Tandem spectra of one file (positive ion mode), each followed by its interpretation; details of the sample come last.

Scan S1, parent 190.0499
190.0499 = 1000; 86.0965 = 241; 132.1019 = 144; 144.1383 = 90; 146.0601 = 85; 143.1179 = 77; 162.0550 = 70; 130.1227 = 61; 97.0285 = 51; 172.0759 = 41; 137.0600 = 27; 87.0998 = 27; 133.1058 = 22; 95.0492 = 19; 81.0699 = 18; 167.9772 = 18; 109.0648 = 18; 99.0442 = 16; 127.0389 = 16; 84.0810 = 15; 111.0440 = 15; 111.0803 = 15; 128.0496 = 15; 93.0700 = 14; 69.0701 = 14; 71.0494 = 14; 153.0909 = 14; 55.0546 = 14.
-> Tentative composition C10H8NO3+. tR 39 s.

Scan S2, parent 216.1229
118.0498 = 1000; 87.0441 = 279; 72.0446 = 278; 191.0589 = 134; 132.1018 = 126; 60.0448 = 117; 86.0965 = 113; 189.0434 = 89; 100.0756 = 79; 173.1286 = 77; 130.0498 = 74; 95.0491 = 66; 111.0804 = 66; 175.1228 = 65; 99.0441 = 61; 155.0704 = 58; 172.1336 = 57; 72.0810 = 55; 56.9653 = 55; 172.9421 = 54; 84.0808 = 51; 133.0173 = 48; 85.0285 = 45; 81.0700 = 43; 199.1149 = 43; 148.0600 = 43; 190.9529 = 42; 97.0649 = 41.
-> C10H18NO4+; most likely C10H17NO4 as [M+H]+. No structure assigned. Confidence 0.84. tR 41 s.
Peak formulas, by exact mass: 60.0448 C2H6NO+; 72.0446 C3H6NO+; 72.0810 C4H10N+; 81.0700 C6H9+; 84.0808 C5H10N+; 85.0285 C4H5O2+; 86.0965 C5H12N+; 87.0441 C4H7O2+; 95.0491 C6H7O+; 97.0649 C6H9O+; 99.0441 C5H7O2+; 100.0756 C5H10NO+; 111.0804 C7H11O+; 118.0498 C4H8NO3+ loss of C6H10O; 130.0498 C5H8NO3+ loss of C5H10O; 132.1018 C6H14NO2+ loss of C4H4O2; 148.0600 C5H10NO4+ loss of C5H8; 155.0704 C8H11O3+ loss of C2H7NO; 172.1336 C9H18NO2+ loss of CO2

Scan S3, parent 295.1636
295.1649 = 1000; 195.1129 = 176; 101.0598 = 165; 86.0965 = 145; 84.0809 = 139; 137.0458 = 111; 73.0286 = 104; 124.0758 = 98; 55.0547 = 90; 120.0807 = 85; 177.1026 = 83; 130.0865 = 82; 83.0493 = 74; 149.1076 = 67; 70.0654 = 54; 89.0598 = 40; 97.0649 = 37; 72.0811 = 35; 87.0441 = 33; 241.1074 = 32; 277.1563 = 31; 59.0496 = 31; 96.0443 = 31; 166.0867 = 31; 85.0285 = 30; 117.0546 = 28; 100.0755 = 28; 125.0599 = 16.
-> Tentative composition C15H23N2O4+. Confidence 0.78. tR 43 s.
Peak formulas, by exact mass: 55.0547 C4H7+; 59.0496 C3H7O+; 70.0654 C4H8N+; 72.0811 C4H10N+; 73.0286 C3H5O2+; 83.0493 C5H7O+; 84.0809 C5H10N+; 85.0285 C4H5O2+; 86.0965 C5H12N+; 87.0441 C4H7O2+; 96.0443 C5H6NO+; 97.0649 C6H9O+; 100.0755 C5H10NO+; 101.0598 C5H9O2+; 117.0546 C5H9O3+; 120.0807 C8H10N+; 124.0758 C7H10NO+; 125.0599 C7H9O2+; 130.0865 C6H12NO2+; 149.1076 C9H13N2+; 166.0867 C9H12NO2+; 177.1026 C10H13N2O+; 195.1129 C10H15N2O2+; 277.1563 C15H21N2O3+ loss of H2O; 295.1649 C15H23N2O4+ precursor

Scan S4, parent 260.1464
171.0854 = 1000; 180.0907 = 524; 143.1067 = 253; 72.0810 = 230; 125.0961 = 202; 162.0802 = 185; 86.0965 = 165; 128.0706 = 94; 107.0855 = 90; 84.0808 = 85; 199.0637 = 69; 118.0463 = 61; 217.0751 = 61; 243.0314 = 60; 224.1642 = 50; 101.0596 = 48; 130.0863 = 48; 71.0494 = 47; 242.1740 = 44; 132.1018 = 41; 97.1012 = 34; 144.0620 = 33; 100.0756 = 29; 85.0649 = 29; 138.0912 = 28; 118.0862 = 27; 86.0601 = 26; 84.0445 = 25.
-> Small ions: 107.0855 C8H11+, 86.0965 C5H12N+, 84.0808 C5H10N+, 72.0810 C4H10N+. Possible markers: 86.0965 (leucine or isoleucine immonium). tR 55 s.

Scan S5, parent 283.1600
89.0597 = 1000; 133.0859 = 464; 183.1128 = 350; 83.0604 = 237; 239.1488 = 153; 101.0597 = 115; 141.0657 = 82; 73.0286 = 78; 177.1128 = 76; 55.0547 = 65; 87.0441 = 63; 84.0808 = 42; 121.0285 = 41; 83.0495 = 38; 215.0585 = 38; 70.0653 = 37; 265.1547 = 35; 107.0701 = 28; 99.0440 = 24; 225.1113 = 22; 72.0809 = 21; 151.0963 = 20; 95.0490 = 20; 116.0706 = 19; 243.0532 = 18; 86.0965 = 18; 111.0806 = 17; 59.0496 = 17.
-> Small ions: 83.0604 C4H7N2+, 73.0286 C3H5O2+, 55.0547 C4H7+. tR 64 s.

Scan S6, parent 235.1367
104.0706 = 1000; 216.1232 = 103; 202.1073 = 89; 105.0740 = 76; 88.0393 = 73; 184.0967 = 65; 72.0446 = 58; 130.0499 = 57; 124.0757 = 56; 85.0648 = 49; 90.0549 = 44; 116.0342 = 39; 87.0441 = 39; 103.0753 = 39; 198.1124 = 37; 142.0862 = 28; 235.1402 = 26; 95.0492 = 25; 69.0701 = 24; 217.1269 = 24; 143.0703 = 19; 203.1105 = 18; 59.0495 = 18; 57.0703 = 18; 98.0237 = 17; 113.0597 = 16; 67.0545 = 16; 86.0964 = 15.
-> Tentatively Methyl pantothenate, COC(=O)CCNC(=O)C(O)C(C)(C)CO (C10H19NO5, [M+H]+). What was isolated is the M+1 isotope of that ion. Confidence 0.59. tR 90 s.

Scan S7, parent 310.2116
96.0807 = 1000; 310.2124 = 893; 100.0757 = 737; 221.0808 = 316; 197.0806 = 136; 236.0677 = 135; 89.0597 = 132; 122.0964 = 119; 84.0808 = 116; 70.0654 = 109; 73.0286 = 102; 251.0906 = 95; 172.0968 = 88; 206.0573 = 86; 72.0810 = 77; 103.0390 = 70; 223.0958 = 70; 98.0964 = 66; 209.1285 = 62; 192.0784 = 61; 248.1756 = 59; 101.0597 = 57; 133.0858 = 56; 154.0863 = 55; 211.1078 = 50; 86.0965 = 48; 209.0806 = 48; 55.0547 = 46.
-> Small ions: 122.0964 C8H12N+, 103.0390 C4H7O3+, 98.0964 C6H12N+, 96.0807 C6H10N+, 89.0597 C4H9O2+, 84.0808 C5H10N+, 73.0286 C3H5O2+, 72.0810 C4H10N+, 70.0654 C4H8N+. tR 100 s.

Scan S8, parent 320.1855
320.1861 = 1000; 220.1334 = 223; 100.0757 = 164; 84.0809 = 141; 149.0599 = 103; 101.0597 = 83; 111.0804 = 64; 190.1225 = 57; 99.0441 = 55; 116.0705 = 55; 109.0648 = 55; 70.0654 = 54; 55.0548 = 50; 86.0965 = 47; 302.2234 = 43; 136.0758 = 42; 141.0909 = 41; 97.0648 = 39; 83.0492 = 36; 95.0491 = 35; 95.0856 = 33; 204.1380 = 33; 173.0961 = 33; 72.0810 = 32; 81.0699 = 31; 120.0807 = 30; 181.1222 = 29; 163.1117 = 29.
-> C18H26NO4+; most likely C18H25NO4 as [M+H]+. No structure assigned. Confidence 0.88. tR 111 s.
Peak formulas, by exact mass: 55.0548 C4H7+; 70.0654 C4H8N+; 72.0810 C4H10N+; 81.0699 C6H9+; 83.0492 C5H7O+; 84.0809 C5H10N+; 86.0965 C5H12N+; 95.0491 C6H7O+; 95.0856 C7H11+; 97.0648 C6H9O+; 99.0441 C5H7O2+; 100.0757 C5H10NO+; 101.0597 C5H9O2+; 109.0648 C7H9O+; 111.0804 C7H11O+; 116.0705 C5H10NO2+; 120.0807 C8H10N+; 136.0758 C8H10NO+; 141.0909 C8H13O2+; 149.0599 C9H9O2+; 163.1117 C11H15O+; 173.0961 C12H13O+; 181.1222 C11H17O2+; 190.1225 C12H16NO+; 204.1380 C13H18NO+; 220.1334 C13H18NO2+; 320.1861 C18H26NO4+ precursor

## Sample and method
Source given for the study: environmental samples
Instrument: Q Exactive
Preparation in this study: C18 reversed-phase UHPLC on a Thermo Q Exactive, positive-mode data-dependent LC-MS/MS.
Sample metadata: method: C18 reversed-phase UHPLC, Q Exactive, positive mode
Data set: EMP 500 Metabolomics
